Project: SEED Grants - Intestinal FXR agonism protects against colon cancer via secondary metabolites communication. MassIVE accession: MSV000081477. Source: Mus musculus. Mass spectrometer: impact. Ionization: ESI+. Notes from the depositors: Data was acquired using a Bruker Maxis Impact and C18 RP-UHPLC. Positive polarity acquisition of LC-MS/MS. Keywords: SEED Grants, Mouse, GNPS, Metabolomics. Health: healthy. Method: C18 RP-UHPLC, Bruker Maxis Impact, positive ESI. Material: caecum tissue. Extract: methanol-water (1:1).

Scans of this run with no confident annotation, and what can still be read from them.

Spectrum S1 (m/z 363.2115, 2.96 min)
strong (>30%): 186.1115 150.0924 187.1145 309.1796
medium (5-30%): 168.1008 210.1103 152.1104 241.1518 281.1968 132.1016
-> Ion formula probably C16H31N2O7+. This scan alone may not settle the call.

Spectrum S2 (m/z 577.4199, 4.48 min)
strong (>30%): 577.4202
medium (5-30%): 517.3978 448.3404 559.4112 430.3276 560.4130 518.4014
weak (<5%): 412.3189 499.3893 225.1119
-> Losses from the precursor: H2O to 559.4112.

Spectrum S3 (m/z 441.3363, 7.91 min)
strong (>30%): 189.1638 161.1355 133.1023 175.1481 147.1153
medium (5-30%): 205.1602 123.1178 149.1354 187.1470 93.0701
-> Ion formula C29H45O3+; adduct and structure open.

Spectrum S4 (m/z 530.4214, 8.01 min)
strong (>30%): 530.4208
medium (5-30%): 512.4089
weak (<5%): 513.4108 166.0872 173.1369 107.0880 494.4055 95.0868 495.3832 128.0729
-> No confident match or formula.

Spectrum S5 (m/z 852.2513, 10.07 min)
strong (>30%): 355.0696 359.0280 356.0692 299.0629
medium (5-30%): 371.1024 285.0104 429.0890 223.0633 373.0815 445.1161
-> Reads as siloxane background ion.
